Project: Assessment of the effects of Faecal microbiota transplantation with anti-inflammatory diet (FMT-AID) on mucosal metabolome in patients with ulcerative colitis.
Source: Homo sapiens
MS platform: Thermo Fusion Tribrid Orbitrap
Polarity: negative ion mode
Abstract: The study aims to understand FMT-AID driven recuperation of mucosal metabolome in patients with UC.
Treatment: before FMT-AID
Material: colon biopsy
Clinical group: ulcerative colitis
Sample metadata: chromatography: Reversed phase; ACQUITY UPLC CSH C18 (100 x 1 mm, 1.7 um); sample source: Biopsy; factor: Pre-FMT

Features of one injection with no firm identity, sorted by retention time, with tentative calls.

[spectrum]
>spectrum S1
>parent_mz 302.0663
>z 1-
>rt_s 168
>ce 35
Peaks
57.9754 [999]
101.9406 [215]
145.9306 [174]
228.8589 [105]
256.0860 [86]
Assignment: Likely inorganic or metal-containing ion. Confidence 0.65.

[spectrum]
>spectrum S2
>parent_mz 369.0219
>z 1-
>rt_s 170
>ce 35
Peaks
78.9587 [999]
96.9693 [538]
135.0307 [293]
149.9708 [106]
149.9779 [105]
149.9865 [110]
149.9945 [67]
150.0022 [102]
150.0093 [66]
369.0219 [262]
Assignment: Likely Inosine-5'-monophosphate, O=c1nc[nH]c2c1ncn2C1OC(COP(=O)(O)O)C(O)C1O (C10H13N4O8P, [M+Na-2H]-). This ion alone may not settle the call. Confidence 0.85.
Peak assignments: 369.0219 C10H11N4NaO8P- (precursor) | 96.9693 H2O4P- dihydrogen phosphate | 78.9587 O3P- metaphosphate

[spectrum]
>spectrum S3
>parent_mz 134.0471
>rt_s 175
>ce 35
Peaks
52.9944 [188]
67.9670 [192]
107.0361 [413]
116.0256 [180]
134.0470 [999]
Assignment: Ion formula probably C5H4N5-.

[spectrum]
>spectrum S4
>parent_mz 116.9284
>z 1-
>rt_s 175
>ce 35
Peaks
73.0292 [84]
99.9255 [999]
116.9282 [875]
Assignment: Likely inorganic or metal-containing ion. Confidence 0.65.

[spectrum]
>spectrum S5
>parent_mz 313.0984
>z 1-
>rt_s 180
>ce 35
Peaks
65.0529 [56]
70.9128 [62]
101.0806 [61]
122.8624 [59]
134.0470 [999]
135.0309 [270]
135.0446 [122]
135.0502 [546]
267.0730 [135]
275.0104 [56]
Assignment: Likely Adenosine, Nc1ncnc2c1ncn2C1OC(CO)C(O)C1O (C10H13N5O4, [M+HCOO]-). Likely class: Purine nucleosides. What was isolated is the M+1 isotope of that ion. Confidence 0.77.

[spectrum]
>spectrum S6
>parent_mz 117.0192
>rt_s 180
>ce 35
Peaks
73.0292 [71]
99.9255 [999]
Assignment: Ion formula probably C4H5O4-. This scan alone may not settle the call. Some main peaks are unassigned, so the spectrum may be mixed. The spectrum may be mixed.

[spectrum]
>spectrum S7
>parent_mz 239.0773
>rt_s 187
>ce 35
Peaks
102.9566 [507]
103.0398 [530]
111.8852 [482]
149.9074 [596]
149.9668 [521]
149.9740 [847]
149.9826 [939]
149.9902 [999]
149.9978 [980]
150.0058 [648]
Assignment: Ion formula probably C8H15O8-. This scan alone may not settle the call. Some main peaks are unassigned, so the spectrum may be mixed.

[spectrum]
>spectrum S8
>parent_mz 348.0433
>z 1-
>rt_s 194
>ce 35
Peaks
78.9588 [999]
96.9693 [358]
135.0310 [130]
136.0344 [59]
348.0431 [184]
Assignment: Likely Inosine-5'-monophosphate, O=c1nc[nH]c2c1ncn2C1OC(COP(=O)(O)O)C(O)C1O (C10H13N4O8P, [M-H]-). What was isolated is the M+1 isotope of that ion. Confidence 0.85.
